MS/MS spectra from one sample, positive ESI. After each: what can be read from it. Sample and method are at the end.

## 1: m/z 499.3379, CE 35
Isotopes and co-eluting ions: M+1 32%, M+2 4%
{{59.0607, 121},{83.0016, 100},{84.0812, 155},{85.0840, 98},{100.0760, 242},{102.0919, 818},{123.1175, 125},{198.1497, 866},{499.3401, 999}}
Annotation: Tentative formulas, best first: C26H47N2O7+ (score 0.83, explains 84%). If C26H47N2O7+: fragments: 198.1497 C11H20NO2+, 123.1175 C9H15+, 102.0919 C5H12NO+, 100.0760 C5H10NO+, 84.0812 C5H10N+, 59.0607 C2H7N2+. Observed at 1.3 min.

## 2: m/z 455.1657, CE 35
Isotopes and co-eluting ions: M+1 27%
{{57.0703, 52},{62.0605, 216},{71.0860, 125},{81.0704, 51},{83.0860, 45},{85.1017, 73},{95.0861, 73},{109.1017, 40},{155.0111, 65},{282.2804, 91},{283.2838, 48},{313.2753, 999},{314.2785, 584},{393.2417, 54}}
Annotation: Not annotated. Observed at 1.3 min.

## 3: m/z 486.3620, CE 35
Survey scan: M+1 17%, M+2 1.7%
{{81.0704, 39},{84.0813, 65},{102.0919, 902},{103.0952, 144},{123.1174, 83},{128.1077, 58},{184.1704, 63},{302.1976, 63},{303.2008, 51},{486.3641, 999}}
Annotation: [M+H]+ of C26H48N2O6; best candidate, uncertain: CC1(C)CC(OC(=O)CCC(=O)OC2CC(C)(C)N(CCO)C(C)(C)C2)CC(C)(C)N1CCO. The selected precursor is its M+1 isotope peak. Observed at 1.3 min.

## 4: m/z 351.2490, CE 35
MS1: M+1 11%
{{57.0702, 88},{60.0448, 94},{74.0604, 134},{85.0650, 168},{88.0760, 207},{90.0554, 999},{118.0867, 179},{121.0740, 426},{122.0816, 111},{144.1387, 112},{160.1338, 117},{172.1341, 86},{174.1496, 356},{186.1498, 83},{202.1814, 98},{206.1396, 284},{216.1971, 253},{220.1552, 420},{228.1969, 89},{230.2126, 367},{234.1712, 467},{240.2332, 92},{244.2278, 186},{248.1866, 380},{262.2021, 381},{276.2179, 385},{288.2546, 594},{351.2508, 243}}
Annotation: Mass differences fit C2H5NO2 to 276.2179. Tentative formulas, best first: C16H35N2O6+ (score 0.67, explains 100%). If C16H35N2O6+: fragments: 276.2179 C14H30NO4+, 262.2021 C13H28NO4+, 248.1866 C12H26NO4+, 244.2278 C14H30NO2+, 240.2332 C15H30NO+, 234.1712 C11H24NO4+, 230.2126 C13H28NO2+, 228.1969 C13H26NO2+, 220.1552 C10H22NO4+, 216.1971 C12H26NO2+, 206.1396 C9H20NO4+, 202.1814 C11H24NO2+, 186.1498 C10H20NO2+, 174.1496 C9H20NO2+, 172.1341 C9H18NO2+, 160.1338 C8H18NO2+, 144.1387 C8H18NO+, 122.0816 C4H12NO3+, 118.0867 C5H12NO2+, 90.0554 C3H8NO2+, 88.0760 C4H10NO+, 85.0650 C5H9O+, 74.0604 C3H8NO+, 60.0448 C2H6NO+, 57.0702 C4H9+. Observed at 1.3 min.

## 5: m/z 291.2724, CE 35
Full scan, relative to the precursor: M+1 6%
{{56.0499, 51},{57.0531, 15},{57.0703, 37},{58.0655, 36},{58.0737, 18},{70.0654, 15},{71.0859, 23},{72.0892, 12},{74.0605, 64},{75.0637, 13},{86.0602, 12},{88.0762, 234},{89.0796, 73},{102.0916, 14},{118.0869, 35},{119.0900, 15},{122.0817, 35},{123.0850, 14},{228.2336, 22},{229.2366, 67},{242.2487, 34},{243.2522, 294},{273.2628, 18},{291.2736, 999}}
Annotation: Ion formula C16H36NO3+; adduct and structure open. Class: Organonitrogen compounds. The selected precursor is its M+1 isotope peak. Observed at 1.4 min.

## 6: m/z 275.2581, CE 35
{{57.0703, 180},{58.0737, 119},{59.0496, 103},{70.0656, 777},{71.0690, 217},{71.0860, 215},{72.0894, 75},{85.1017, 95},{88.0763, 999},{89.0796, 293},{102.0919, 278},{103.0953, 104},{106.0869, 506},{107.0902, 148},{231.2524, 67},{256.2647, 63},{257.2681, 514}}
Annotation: Not annotated. The spectrum may be mixed. Observed at 1.4 min.

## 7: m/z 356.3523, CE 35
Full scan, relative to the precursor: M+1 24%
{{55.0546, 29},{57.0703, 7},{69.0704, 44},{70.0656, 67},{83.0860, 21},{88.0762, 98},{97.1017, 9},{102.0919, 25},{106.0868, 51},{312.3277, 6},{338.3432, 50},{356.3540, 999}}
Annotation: [M+H]+ of C22H45NO2; probably n-oleyldiethanolamine, CCCCCCCCC=CCCCCCCCCN(CCO)CCO or a near isomer. Observed at 1.4 min.
Fragment ions: 356.3540: C22H46NO2+ precursor; 338.3432: C22H44NO+; 312.3277: C20H42NO+; 106.0868: C4H12NO2+; 102.0919: C5H12NO+; 97.1017: C7H13+; 88.0762: C4H10NO+; 83.0860: C6H11+; 70.0656: C4H8N+; 69.0704: C5H9+; 57.0703: C4H9+; 55.0546: C4H7+
Possible structures for C22H45NO2 [M+H]+ (probability): 72% n-oleyldiethanolamine, CCCCCCCCC=CCCCCCCCCN(CCO)CCO; 28% not listed

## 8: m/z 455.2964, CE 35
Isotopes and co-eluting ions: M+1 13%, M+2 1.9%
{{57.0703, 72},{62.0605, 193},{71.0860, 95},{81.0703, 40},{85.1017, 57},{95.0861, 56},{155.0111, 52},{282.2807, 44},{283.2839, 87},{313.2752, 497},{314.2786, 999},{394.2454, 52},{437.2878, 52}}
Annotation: Ion formula C21H45NO7P+; adduct and structure open. The selected precursor is its M+1 isotope peak. Observed at 1.4 min.

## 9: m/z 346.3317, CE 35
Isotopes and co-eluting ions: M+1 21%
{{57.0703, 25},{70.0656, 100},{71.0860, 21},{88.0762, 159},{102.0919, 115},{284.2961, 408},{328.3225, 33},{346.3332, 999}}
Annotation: [M+H]+ of C20H43NO3; a weak lead is 2-[2-(2-hydroxyethoxy)ethyl-tetradecylamino]ethanol, CCCCCCCCCCCCCCN(CCO)CCOCCO or something close to it. Observed at 1.4 min.
Fragment ions: 346.3332: C20H44NO3+ precursor; 328.3225: C20H42NO2+; 284.2961: C18H38NO+; 102.0919: C5H12NO+; 88.0762: C4H10NO+; 71.0860: C5H11+; 70.0656: C4H8N+; 57.0703: C4H9+
Possible structures for C20H43NO3 [M+H]+ (probability): 54% 2-[2-(2-hydroxyethoxy)ethyl-tetradecylamino]ethanol, CCCCCCCCCCCCCCN(CCO)CCOCCO; 46% not listed

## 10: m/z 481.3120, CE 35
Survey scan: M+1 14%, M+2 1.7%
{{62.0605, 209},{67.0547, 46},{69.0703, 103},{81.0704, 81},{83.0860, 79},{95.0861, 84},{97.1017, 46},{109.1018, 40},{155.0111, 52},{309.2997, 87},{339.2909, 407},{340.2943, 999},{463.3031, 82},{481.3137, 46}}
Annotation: Ion formula C23H47NO7P+; adduct and structure open. The selected precursor is its M+1 isotope peak. Observed at 1.4 min.

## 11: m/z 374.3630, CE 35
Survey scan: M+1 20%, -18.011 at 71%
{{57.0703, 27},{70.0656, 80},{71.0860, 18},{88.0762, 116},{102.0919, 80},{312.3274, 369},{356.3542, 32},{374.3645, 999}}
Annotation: [M+H]+ of C22H47NO3; a weak lead is 2-[hexadecyl-[2-(2-hydroxyethoxy)ethyl]amino]ethanol, CCCCCCCCCCCCCCCCN(CCO)CCOCCO or something close to it. Observed at 1.4 min.
Fragment ions: 374.3645: C22H48NO3+ precursor; 356.3542: C22H46NO2+; 312.3274: C20H42NO+; 102.0919: C5H12NO+; 88.0762: C4H10NO+; 71.0860: C5H11+; 70.0656: C4H8N+; 57.0703: C4H9+
Possible structures for C22H47NO3 [M+H]+ (probability): 62% 2-[hexadecyl-[2-(2-hydroxyethoxy)ethyl]amino]ethanol, CCCCCCCCCCCCCCCCN(CCO)CCOCCO; 38% not listed

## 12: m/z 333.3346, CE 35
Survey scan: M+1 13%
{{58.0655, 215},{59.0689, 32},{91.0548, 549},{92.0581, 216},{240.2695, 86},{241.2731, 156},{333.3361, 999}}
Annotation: [M]+ of C23H42N; probably Benzyl-dimethyl-tetradecylammonium, CCCCCCCCCCCCCC[N+](C)(C)Cc1ccccc1 or a near isomer. Class: Benzene and substituted derivatives. The selected precursor is its M+1 isotope peak. Observed at 1.4 min.

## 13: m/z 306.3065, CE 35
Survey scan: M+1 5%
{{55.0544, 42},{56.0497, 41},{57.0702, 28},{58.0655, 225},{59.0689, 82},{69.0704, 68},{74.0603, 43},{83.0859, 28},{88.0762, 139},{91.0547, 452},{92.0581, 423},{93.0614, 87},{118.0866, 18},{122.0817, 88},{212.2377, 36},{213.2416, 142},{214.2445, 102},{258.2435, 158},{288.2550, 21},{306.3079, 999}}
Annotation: Best ion formula, uncertain: C21H38N+. The selected precursor is its M+2 isotope peak. Observed at 1.4 min.

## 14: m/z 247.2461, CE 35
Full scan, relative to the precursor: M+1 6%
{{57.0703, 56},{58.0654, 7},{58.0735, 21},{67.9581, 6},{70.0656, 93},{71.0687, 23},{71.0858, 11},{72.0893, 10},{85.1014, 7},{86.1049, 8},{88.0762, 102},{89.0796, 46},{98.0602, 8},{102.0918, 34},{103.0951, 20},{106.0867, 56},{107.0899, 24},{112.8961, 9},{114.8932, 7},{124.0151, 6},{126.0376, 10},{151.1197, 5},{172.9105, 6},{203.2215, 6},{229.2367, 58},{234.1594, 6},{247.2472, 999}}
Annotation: Ion formula C14H32NO2+; adduct and structure open. The selected precursor is its M+1 isotope peak. Observed at 1.4 min.

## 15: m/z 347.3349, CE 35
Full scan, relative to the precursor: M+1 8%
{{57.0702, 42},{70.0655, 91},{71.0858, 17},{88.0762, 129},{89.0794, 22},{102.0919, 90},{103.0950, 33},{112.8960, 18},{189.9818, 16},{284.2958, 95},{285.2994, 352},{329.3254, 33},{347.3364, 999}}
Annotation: Ion formula C20H44NO3+; adduct and structure open. Class: Organonitrogen compounds. The selected precursor is its M+1 isotope peak. Observed at 1.4 min.

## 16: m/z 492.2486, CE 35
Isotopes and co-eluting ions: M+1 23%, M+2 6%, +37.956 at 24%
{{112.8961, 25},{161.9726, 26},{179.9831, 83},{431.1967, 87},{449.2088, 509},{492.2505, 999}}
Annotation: A weak lead: LPE 16:0, C21H44NO7P, [M+K]+. Another ion of the same compound would help confirm this. Observed at 1.4 min.
Fragment ions: 492.2505: C21H44KNO7P+ precursor; 449.2088: C19H39KO7P+; 431.1967: C19H37KO6P+; 179.9831: C2H8KNO4P+; 161.9726: C2H6KNO3P+

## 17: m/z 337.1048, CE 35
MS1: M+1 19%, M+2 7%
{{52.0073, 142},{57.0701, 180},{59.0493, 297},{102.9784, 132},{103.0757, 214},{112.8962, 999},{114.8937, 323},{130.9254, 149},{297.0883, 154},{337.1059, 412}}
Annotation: Ion formula C15H22KO6+; adduct and structure open. Another ion of the same compound would help confirm this. Much of the strong signal is not assigned to this ion. Observed at 1.4 min.

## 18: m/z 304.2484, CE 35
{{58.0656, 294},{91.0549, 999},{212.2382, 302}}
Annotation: Tentative formulas, best first: C16H34NO4+ (score 0.95, explains 100%). If C16H34NO4+: fragment formulas: 212.2382 C14H30N+, 91.0549 C7H7+, 58.0656 C3H8N+. The spectrum may be mixed. Observed at 1.4 min.

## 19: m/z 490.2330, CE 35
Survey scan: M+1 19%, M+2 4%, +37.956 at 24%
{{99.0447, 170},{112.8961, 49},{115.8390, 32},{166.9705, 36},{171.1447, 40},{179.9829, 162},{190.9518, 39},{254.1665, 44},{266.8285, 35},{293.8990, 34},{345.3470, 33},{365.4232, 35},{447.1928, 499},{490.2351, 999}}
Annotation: A weak lead: LPE 16:1, C21H42NO7P, [M+K]+. Another ion of the same compound would help confirm this. Observed at 1.4 min.
Fragment ions: 490.2351: C21H42KNO7P+ precursor; 447.1928: C19H37KO7P+; 190.9518: C3H5KO5P+; 179.9829: C2H8KNO4P+; 99.0447: C5H7O2+

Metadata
Source: Vibrio cholerae
Mass spectrometer: Thermo Fusion Orbitrap
Material: bacterial cells
Strain: N16961 background
Method: hilic pos
Sample: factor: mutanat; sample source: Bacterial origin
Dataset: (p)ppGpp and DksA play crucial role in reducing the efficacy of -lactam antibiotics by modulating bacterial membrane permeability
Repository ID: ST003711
